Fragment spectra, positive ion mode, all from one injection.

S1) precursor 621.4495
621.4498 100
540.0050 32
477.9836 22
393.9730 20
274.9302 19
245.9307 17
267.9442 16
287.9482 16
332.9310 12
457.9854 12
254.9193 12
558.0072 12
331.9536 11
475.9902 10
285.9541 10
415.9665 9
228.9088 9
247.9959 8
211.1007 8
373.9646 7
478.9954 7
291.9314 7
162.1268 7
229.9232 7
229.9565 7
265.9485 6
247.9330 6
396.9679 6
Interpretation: Best ion formula, uncertain: C38H62NaO5+. Another ion of the same compound would help confirm this. Some main peaks are unassigned, so the spectrum may be mixed. Elutes at 9.0 min.

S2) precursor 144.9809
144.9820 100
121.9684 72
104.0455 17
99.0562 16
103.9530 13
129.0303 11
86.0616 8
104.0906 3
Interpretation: Reads as inorganic or metal-containing ion. Estimated probability 0.80. Elutes at 9.0 min.

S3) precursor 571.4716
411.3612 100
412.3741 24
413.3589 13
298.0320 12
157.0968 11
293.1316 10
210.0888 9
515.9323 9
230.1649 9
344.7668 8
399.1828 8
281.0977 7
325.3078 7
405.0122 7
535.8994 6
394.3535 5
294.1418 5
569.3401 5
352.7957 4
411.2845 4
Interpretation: Best ion formula, uncertain: C37H63O4+. This scan alone may not settle the call. Estimated probability 0.70. Elutes at 9.1 min.
Annotated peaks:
413.3589 = C25H49O4+
411.3612 = C29H47O+
325.3078 = C21H41O2+

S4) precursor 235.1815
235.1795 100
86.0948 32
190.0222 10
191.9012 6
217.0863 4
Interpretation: Best ion formula, uncertain: C14H23N2O+. This scan alone may not settle the call. Elutes at 9.1 min.

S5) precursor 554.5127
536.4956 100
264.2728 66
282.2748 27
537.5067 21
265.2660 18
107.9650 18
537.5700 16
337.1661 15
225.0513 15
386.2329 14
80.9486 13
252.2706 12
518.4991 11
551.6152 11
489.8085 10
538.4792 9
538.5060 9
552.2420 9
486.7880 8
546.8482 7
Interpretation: Ion formula C34H68NO4+; adduct and structure open. Some main peaks are unassigned, so the spectrum may be mixed. Elutes at 9.3 min.

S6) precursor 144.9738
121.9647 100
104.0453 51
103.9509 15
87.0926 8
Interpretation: Reads as inorganic or metal-containing ion. Estimated probability 0.80. Elutes at 9.4 min.

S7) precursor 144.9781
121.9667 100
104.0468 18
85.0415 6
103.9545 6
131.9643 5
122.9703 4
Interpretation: Reads as inorganic or metal-containing ion. Estimated probability 0.80. Elutes at 9.6 min.

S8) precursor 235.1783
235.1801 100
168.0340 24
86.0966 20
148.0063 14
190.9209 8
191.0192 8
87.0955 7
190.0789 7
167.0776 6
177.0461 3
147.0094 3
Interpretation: Best ion formula, uncertain: C14H23N2O+. This scan alone may not settle the call. Elutes at 9.7 min.

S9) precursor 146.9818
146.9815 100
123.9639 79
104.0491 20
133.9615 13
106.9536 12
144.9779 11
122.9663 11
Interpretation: Reads as inorganic or metal-containing ion. Estimated probability 0.80. Elutes at 9.8 min.

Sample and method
Species: Homo sapiens
Instrument: maXis
Preparation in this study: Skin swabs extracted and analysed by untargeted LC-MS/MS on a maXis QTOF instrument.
Material: skin swab
Clinical group: psoriasis
Dataset: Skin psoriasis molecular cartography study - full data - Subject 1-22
Keywords: Skin, Psoriasis
Repository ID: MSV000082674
